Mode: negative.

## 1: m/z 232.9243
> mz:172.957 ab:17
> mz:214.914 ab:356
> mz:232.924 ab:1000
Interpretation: Likely inorganic or metal-containing ion. Estimated probability 0.80. Eluted at 0.2 min. Collision energy 30.

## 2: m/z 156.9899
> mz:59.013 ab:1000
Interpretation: Losses from the precursor: H3PO4 to 59.013. The spectrum may be mixed. Eluted at 0.2 min. Collision energy 30.

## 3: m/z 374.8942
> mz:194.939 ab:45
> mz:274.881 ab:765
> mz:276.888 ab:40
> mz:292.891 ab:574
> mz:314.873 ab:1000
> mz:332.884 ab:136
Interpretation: Likely inorganic or metal-containing ion. Estimated probability 0.80. Eluted at 0.2 min. Collision energy 30.

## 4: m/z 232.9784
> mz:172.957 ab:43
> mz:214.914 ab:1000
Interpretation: Likely inorganic or metal-containing ion. Estimated probability 0.80. The spectrum may be mixed. Eluted at 0.2 min. Collision energy 30.

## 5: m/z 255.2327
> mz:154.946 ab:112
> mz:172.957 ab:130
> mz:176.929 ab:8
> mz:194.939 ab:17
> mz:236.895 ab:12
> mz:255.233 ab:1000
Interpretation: Ion C16H31O2-, likely [M-H]- of C16H32O2; structure open. Eluted at 0.2 min. Collision energy 30.

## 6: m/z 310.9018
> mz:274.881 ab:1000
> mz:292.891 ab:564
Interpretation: Ion formula probably C5H5Cl2O9S-. This ion alone may not settle the call. Estimated probability 0.64. Eluted at 0.3 min. Collision energy 30.
Peak formulas, by exact mass: m/z 274.881 C5HCl2O7S-; m/z 292.891 C5H3Cl2O8S-

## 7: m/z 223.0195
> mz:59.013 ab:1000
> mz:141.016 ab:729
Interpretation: Probably not a sample metabolite as such: salt cluster ion, C6H9O6Na2-. Estimated probability 0.97. Eluted at 0.2 min. Collision energy 30.

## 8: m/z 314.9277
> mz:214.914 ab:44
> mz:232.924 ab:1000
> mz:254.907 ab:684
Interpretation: Likely inorganic or metal-containing ion. Estimated probability 0.80. Eluted at 0.2 min. Collision energy 30.

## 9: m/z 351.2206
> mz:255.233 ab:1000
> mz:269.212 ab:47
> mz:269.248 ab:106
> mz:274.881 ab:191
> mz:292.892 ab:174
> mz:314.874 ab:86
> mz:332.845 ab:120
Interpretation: Tentative formulas, best first: C17H35O5S-, score 0.15. Eluted at 0.2 min. Collision energy 30.

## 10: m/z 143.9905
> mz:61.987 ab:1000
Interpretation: Probably not a sample metabolite as such: salt cluster ion, C2H3NO5Na-. A better scan would help confirm this. Estimated probability 0.93. Eluted at 0.2 min. Collision energy 30.

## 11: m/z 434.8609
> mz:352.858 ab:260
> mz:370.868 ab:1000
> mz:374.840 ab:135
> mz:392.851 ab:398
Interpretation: Likely inorganic or metal-containing ion. Estimated probability 0.80. Eluted at 0.2 min. Collision energy 30.

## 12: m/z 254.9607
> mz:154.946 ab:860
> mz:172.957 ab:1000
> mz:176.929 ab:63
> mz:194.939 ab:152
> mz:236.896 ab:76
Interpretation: Likely inorganic or metal-containing ion. Estimated probability 0.80. The spectrum may be mixed. Eluted at 0.2 min. Collision energy 30.

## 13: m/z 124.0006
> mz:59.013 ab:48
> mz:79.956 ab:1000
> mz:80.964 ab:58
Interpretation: Likely inorganic or metal-containing ion. A better scan would help confirm this. Estimated probability 0.76. Eluted at 0.2 min. Collision energy 30.

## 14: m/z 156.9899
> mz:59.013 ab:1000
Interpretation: Losses from the precursor: H3PO4 to 59.013. The spectrum may be mixed. Eluted at 0.3 min. Collision energy 30.

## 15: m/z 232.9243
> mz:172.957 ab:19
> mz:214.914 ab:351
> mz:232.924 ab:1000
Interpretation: Likely inorganic or metal-containing ion. Estimated probability 0.80. Eluted at 0.2 min. Collision energy 30.

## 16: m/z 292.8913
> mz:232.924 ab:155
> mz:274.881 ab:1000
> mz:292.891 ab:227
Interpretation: Ion formula probably C5H3Cl2O8S-. A better scan would help confirm this. Estimated probability 0.70. Eluted at 0.3 min. Collision energy 30.
Peak formulas, by exact mass: m/z 232.924 C4H3Cl2O7-; m/z 274.881 C5HCl2O7S-; m/z 292.891 C5H3Cl2O8S- precursor

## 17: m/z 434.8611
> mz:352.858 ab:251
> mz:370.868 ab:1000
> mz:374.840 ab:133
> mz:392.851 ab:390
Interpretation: Likely inorganic or metal-containing ion. Estimated probability 0.80. Eluted at 0.2 min. Collision energy 30.

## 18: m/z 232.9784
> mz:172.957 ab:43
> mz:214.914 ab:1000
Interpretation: Likely inorganic or metal-containing ion. Estimated probability 0.80. The spectrum may be mixed. Eluted at 0.2 min. Collision energy 30.

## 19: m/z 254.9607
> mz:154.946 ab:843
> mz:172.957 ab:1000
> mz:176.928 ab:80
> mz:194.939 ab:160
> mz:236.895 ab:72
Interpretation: Likely inorganic or metal-containing ion. Estimated probability 0.80. The spectrum may be mixed. Eluted at 0.3 min. Collision energy 30.

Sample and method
Sample origin: Mus musculus
Mass spectrometer: Thermo Q Exactive HF-X Orbitrap
Preparation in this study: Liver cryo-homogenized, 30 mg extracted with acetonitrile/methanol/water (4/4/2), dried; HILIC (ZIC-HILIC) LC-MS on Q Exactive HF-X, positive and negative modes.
Material: Liver
Treatment: fasting 18 h
Extract: acetonitrile/methanol/water 4/4/2
Genotype: hepatic Pptc7 knockout
Method: HILIC negative mode
Dataset: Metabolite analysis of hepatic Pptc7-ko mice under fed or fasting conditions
